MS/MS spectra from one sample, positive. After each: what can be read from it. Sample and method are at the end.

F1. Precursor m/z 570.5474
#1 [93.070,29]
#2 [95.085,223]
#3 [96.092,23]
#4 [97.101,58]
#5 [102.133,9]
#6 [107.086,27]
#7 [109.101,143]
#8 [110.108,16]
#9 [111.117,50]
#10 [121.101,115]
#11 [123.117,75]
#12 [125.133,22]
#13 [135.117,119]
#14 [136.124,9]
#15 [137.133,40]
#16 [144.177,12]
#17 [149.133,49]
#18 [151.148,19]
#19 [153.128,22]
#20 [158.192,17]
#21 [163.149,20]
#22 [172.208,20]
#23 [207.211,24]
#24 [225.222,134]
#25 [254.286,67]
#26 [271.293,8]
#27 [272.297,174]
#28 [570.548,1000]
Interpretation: Small ions: 163.149 C12H19+, 151.148 C11H19+, 149.133 C11H17+, 137.133 C10H17+, 135.117 C10H15+, 125.133 C9H17+, 123.117 C9H15+, 121.101 C9H13+, 111.117 C8H15+, 109.101 C8H13+, 107.086 C8H11+, 97.101 C7H13+, 95.085 C7H11+, 93.070 C7H9+. Retention time: 958 s.

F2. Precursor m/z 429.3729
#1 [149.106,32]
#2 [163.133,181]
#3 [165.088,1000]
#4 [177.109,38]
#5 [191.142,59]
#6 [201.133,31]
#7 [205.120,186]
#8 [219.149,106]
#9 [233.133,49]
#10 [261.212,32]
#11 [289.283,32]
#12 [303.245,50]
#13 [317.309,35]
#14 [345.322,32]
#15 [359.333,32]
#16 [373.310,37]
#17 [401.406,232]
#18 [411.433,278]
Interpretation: Ion formula probably C29H49O2+. Much of the strong signal is not assigned to this ion. Retention time: 964 s.

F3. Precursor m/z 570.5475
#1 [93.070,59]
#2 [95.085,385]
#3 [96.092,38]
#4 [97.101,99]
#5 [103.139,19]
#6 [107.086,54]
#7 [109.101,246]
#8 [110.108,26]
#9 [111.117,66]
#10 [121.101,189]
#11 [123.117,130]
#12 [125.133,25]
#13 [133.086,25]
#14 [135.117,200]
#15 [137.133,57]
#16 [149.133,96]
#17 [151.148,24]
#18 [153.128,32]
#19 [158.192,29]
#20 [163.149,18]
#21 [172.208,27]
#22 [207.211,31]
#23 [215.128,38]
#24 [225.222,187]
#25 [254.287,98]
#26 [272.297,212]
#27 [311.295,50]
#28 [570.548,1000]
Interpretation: Small ions: 153.128 C10H17O+, 151.148 C11H19+, 149.133 C11H17+, 137.133 C10H17+, 135.117 C10H15+, 125.133 C9H17+, 123.117 C9H15+, 121.101 C9H13+, 111.117 C8H15+, 109.101 C8H13+, 107.086 C8H11+, 97.101 C7H13+, 95.085 C7H11+, 93.070 C7H9+. Retention time: 967 s.

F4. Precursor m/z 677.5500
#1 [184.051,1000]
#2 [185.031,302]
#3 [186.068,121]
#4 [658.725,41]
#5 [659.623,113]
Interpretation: Tentatively the lipid SM 32:1;O2 (C37H75N2O6P, [M+H]+). What was isolated is the M+2 isotope of that ion. Confidence 0.55. Retention time: 965 s.

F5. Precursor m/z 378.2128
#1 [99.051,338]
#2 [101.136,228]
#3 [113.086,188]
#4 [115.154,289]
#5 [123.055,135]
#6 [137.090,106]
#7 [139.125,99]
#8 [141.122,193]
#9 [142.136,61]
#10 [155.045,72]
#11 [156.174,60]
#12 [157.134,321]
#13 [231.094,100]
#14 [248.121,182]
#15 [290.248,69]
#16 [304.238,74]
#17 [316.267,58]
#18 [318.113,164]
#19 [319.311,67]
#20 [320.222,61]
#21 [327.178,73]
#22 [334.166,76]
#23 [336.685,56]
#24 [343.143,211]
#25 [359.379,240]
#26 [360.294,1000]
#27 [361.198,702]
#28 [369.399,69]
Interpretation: Small ions: 156.174 C10H22N+, 155.045 C6H7N2O3+. Retention time: 944 s.

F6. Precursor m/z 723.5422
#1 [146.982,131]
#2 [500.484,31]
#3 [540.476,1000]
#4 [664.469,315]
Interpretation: Tentatively the lipid SM 34:2;O2 (C39H77N2O6P, [M+Na]+). Confidence 0.54. Retention time: 990 s.
Peak formulas, by exact mass: 146.982 = C2H5NaO4P+; 664.469 = C36H68NNaO6P+ (C3H9N lost)

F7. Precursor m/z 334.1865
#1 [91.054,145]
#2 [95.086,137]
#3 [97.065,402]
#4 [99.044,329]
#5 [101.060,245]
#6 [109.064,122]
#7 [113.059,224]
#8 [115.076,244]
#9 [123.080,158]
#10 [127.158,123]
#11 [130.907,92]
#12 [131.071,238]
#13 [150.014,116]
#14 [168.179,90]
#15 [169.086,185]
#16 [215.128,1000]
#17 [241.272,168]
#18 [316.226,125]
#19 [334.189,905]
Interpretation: Ion formula probably C15H28NO7+. The call may need more than this one scan. Confidence 0.82. Retention time: 972 s.
Peak formulas, by exact mass: 91.054 = C7H7+; 95.086 = C7H11+; 97.065 = C6H9O+; 99.044 = C5H7O2+; 101.060 = C5H9O2+; 109.064 = C7H9O+; 113.059 = C6H9O2+; 115.076 = C6H11O2+; 123.080 = C8H11O+; 131.071 = C6H11O3+; 169.086 = C9H13O3+; 215.128 = C11H19O4+; 334.189 = precursor

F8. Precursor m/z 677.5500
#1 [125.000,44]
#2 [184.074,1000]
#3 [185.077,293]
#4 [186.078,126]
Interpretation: Ion formula probably C37H76N2O6P+. What was isolated is the M+2 isotope of that ion. Confidence 0.55. Retention time: 965 s.

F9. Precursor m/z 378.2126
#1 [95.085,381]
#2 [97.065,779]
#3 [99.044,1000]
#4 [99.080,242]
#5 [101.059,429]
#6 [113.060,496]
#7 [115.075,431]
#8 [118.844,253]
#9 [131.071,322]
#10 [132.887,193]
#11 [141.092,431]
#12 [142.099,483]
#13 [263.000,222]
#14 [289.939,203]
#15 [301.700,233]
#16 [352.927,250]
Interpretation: Ion formula probably C17H32NO8+. A better scan would help confirm this. Confidence 0.73. Retention time: 969 s.
Peak formulas, by exact mass: 95.085 = C7H11+; 97.065 = C6H9O+; 99.044 = C5H7O2+; 99.080 = C6H11O+; 101.059 = C5H9O2+; 113.060 = C6H9O2+; 115.075 = C6H11O2+; 131.071 = C6H11O3+; 141.092 = C8H13O2+

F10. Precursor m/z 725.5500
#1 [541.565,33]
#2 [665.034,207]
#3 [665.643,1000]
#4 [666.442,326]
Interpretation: Ion formula probably C39H77N2NaO6P+. What was isolated is the M+2 isotope of that ion. Retention time: 985 s.

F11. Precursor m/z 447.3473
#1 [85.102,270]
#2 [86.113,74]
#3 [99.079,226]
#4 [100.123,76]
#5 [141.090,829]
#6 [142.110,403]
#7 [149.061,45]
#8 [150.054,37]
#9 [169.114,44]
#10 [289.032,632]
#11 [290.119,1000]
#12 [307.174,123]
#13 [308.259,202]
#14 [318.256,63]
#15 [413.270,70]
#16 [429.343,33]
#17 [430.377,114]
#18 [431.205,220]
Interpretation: Ion formula probably C28H47O4+. Much of the strong signal is not assigned to this ion. Retention time: 948 s.

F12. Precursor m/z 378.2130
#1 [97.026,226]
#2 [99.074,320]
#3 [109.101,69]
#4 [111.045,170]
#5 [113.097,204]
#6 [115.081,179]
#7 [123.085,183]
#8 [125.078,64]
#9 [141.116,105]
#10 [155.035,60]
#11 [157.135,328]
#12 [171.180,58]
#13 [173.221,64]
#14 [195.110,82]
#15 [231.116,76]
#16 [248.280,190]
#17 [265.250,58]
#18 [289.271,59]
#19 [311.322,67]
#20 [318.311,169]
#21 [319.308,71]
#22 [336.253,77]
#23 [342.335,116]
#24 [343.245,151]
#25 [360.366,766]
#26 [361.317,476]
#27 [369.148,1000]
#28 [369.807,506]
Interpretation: Ion formula probably C17H32NO8+. A better scan would help confirm this. Retention time: 979 s.

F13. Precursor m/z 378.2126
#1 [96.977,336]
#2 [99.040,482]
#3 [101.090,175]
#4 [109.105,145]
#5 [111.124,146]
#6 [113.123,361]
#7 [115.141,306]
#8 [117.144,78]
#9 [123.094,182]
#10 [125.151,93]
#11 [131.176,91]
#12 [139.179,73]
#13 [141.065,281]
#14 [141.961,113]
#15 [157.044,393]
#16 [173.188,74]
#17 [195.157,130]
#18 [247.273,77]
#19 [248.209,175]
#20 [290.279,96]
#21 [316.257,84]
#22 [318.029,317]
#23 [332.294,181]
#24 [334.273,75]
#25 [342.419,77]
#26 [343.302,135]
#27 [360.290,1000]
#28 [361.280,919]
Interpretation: Ion formula probably C17H32NO8+. A better scan would help confirm this. Retention time: 969 s.

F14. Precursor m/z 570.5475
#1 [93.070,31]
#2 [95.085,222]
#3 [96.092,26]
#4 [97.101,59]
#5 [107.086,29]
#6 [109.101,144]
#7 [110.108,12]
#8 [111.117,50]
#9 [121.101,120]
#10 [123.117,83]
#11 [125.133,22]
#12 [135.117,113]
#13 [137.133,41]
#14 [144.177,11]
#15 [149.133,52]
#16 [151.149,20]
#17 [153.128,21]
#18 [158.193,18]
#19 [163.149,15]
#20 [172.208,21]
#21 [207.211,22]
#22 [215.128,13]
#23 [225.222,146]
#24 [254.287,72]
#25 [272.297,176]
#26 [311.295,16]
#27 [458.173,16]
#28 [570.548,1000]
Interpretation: Small ions: 163.149 C12H19+, 151.149 C11H19+, 149.133 C11H17+, 137.133 C10H17+, 135.117 C10H15+, 125.133 C9H17+, 123.117 C9H15+, 121.101 C9H13+, 111.117 C8H15+, 109.101 C8H13+, 107.086 C8H11+, 97.101 C7H13+, 95.085 C7H11+, 93.070 C7H9+. Retention time: 946 s.

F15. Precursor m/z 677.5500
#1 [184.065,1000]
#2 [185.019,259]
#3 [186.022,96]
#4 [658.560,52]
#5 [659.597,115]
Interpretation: Ion formula probably C37H76N2O6P+. What was isolated is the M+2 isotope of that ion. Confidence 0.53. Retention time: 955 s.

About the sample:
Organism or sample type: Homo sapiens
Instrument: LTQ Velos ETD
This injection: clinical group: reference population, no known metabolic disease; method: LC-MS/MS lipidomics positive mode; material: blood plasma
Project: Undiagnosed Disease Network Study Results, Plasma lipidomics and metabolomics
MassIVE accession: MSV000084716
